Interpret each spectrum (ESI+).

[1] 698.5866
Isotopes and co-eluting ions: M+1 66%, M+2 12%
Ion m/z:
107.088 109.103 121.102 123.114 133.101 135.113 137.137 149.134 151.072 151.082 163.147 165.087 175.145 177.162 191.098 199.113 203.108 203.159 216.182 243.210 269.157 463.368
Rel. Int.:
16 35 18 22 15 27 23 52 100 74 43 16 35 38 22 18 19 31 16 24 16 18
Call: By mass alone: 149.134 C11H17+, 133.101 C10H13+. Retention time: 7.1 min. Collision energy 20.

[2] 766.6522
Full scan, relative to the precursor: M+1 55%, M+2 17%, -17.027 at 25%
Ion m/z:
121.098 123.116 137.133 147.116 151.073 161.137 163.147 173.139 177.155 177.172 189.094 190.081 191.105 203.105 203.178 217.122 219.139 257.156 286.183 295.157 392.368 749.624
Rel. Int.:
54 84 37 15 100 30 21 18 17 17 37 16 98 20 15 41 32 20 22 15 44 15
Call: Mass differences fit NH3 to 749.624. By mass alone: 173.139 C7H17N4O+, 137.133 C10H17+, 123.116 C9H15+. Retention time: 7.0 min. Collision energy 20.

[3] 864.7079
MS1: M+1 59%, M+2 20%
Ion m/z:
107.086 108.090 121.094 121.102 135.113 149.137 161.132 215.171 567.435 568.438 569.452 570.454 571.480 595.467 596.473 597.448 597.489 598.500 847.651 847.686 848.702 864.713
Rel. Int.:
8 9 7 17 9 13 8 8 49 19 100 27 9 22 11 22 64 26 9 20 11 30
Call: Ion formula C55H94NO6+; adduct and structure open. Retention time: 7.1 min. Collision energy 20.

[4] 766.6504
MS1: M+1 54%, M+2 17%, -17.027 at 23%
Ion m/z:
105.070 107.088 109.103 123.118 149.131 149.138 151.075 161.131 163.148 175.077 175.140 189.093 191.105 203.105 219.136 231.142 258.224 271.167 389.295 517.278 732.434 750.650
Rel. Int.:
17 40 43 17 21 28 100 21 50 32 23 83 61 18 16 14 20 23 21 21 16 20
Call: By mass alone: 163.148 C12H19+, 123.118 C9H15+, 105.070 C8H9+. Retention time: 7.1 min. Collision energy 20.

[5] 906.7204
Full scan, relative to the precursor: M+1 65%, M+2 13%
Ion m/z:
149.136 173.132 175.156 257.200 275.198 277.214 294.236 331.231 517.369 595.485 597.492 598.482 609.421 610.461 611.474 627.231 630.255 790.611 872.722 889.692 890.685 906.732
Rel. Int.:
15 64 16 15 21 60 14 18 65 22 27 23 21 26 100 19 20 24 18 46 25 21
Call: Mass differences fit NH3 to 889.692. Retention time: 7.0 min. Collision energy 20.

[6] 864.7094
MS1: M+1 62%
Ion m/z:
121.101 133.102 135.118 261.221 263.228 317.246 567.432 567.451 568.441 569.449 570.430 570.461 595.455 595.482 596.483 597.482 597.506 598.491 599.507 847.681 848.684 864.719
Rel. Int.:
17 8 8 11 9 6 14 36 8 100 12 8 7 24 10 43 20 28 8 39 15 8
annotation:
- [C10H13+] [C10H15+] [C18H29O+] - [C21H33O2+] [C36H57NO4+•] [C33H61NO6+•] [C36H58NO4+] - [C36H58O5+•] - - [C35H65NO6+•] - - [C36H69O6+] [C39H66O4+•] - [C55H91O6+] - -
Call: Ion formula C55H94NO6+; adduct and structure open. (p = 0.95). Retention time: 7.0 min. Collision energy 20.

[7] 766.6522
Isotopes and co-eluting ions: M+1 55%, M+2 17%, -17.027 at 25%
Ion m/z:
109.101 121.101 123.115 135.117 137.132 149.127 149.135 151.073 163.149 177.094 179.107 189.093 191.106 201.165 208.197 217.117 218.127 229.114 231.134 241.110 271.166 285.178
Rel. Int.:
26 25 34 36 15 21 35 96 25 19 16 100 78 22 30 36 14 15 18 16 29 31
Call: By mass alone: 163.149 C12H19+, 137.132 C10H17+, 135.117 C10H15+, 109.101 C8H13+. Retention time: 7.0 min. Collision energy 20.

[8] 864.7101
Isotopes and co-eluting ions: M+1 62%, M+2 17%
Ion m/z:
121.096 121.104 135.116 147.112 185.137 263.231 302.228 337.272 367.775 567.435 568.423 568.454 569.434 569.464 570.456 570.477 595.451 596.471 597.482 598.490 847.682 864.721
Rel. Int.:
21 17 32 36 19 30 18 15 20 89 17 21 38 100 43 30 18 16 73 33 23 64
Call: Ion formula C55H94NO6+; adduct and structure open. Retention time: 7.1 min. Collision energy 20.

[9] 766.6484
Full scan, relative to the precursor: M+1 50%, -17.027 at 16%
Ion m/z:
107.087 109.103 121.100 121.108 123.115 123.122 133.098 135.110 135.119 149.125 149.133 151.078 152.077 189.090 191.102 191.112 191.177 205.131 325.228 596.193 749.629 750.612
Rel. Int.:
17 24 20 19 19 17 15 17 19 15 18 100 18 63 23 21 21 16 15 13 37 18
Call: By mass alone: 149.133 C11H17+, 107.087 C8H11+. Retention time: 7.0 min. Collision energy 20.

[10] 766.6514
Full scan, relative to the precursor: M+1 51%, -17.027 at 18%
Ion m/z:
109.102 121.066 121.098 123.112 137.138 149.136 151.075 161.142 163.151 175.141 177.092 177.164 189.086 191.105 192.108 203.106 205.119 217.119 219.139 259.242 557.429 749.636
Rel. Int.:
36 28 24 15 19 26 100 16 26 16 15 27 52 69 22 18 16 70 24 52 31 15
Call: By mass alone: 109.102 C8H13+. Retention time: 7.0 min. Collision energy 20.

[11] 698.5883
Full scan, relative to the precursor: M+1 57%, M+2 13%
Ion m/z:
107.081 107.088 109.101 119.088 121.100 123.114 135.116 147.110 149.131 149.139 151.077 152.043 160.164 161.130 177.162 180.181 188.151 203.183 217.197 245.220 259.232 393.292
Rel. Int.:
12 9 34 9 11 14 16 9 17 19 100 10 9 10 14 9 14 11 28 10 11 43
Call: By mass alone: 151.077 C9H11O2+, 149.139 C5H17N4O+, 107.081 C3H11N2O2+. Retention time: 7.1 min. Collision energy 20.

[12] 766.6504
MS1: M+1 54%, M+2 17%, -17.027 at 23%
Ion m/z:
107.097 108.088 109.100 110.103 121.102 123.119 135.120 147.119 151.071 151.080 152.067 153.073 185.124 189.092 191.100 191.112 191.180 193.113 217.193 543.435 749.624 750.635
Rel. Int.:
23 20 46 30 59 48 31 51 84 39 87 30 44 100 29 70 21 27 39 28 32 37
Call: Mass differences fit NH3 to 749.624. Retention time: 7.1 min. Collision energy 20.

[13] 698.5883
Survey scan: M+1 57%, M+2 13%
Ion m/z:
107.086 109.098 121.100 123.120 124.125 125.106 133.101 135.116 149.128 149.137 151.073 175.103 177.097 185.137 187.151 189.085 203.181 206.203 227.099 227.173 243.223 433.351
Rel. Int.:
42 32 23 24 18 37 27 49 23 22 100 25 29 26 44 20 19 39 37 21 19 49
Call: By mass alone: 135.116 C10H15+, 133.101 C10H13+, 107.086 C8H11+. Retention time: 7.1 min. Collision energy 20.

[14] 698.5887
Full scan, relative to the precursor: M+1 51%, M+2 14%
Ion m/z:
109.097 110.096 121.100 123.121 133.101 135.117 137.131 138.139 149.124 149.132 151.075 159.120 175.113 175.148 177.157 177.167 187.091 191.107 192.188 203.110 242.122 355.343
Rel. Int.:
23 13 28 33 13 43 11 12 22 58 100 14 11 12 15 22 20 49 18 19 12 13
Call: By mass alone: 149.132 C11H17+, 135.117 C10H15+, 110.096 C7H12N+. Retention time: 7.1 min. Collision energy 20.

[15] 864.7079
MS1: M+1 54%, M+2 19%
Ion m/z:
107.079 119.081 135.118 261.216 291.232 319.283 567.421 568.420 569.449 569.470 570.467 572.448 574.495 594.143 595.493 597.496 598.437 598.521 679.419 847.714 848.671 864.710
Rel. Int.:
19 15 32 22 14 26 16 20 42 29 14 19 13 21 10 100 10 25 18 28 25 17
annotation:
- - [C10H15+] - [C19H31O2+] [C18H39O4+] - - - - [C37H62O4+•] [C36H60O5+•] - - [C36H67O6+] - - [C39H68NO3+] - - [C54H90NO6+] [C55H94NO6+ (precursor)]
Call: Tentative composition C55H94NO6+. (p = 0.89). Retention time: 7.1 min. Collision energy 20.

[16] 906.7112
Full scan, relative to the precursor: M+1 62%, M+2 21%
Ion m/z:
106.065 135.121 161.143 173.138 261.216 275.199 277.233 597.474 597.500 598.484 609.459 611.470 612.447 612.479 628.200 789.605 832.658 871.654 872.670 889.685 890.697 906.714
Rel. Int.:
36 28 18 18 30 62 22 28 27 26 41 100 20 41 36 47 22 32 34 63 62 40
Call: Mass differences fit NH3 to 889.685. Retention time: 6.9 min. Collision energy 20.

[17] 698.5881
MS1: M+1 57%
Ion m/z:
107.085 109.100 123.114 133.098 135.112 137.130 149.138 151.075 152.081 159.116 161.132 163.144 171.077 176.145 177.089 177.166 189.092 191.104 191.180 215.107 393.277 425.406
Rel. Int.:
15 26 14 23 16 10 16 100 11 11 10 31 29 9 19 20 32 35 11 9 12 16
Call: By mass alone: 163.144 C7H19N2O2+, 161.132 C12H17+, 135.112 C5H15N2O2+, 107.085 C8H11+. Retention time: 7.1 min. Collision energy 20.

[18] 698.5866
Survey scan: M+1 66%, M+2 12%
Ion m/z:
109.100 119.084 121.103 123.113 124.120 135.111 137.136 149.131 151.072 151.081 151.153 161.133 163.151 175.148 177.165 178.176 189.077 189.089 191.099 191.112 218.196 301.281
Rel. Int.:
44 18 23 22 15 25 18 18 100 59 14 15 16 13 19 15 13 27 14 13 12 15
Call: By mass alone: 161.133 C12H17+. Retention time: 7.1 min. Collision energy 20.

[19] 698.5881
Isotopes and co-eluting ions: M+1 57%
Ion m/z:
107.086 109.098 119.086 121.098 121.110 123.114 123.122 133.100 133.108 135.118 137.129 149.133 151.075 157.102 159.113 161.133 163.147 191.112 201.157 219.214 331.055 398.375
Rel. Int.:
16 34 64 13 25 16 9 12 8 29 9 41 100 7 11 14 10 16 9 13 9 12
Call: By mass alone: 161.133 C12H17+, 157.102 C12H13+, 149.133 C11H17+, 119.086 C9H11+, 107.086 C8H11+. Retention time: 7.1 min. Collision energy 20.

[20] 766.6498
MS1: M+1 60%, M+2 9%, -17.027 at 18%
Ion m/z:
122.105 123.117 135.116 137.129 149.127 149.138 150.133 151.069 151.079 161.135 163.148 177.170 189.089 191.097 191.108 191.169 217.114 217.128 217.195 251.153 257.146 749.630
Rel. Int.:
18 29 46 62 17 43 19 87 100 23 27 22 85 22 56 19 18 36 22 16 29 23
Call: By mass alone: 163.148 C12H19+, 123.117 C9H15+. Retention time: 7.0 min. Collision energy 20.

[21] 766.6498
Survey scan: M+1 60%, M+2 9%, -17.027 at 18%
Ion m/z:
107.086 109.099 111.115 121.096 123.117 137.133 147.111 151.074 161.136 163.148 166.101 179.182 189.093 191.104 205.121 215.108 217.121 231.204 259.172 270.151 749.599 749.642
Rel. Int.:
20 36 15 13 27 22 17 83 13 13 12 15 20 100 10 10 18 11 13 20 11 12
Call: By mass alone: 163.148 C12H19+, 137.133 C10H17+, 123.117 C9H15+, 107.086 C8H11+. Retention time: 7.0 min. Collision energy 20.

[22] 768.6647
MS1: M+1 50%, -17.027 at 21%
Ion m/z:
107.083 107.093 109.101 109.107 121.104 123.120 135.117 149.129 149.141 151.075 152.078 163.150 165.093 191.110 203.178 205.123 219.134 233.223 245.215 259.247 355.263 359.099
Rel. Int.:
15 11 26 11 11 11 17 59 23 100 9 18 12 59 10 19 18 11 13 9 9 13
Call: Tentative composition C53H86NO2+. Some main peaks are unassigned, so the spectrum may be mixed. Retention time: 7.1 min. Collision energy 20.

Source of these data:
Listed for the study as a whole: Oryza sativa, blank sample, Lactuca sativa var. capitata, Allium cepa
MS platform: Waters Xevo G2 Q-Tof
Sample metadata: growth med: soil (promix and vermiculite); tissue: leaf, stem; organism: Valerianella locusta
Title: Food lipidomics for 155 agricultural plant products
